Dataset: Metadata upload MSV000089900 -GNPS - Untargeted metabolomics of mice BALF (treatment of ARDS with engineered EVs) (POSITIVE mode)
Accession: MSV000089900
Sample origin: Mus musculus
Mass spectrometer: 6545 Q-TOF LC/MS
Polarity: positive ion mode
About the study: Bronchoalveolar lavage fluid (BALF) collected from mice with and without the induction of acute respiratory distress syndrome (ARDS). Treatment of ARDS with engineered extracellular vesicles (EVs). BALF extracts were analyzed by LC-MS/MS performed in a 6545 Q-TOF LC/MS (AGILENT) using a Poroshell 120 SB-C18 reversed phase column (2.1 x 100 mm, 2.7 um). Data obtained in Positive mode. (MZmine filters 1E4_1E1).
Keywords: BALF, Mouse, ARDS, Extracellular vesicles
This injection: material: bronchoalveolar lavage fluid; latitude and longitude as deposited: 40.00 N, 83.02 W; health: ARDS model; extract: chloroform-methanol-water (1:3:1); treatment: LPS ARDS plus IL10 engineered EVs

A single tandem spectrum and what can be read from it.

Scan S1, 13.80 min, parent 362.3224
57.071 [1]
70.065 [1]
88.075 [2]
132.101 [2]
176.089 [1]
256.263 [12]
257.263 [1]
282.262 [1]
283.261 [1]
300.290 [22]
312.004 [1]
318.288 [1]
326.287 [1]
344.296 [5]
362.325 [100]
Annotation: Best ion formula, uncertain: C20H44NO4+. Estimated probability 0.73.
Peak assignments: 70.065 C4H8N+; 88.075 C4H10NO+; 132.101 C6H14NO2+; 256.263 C16H34NO+; 300.290 C18H38NO2+ (C2H6O2 lost); 362.325 precursor
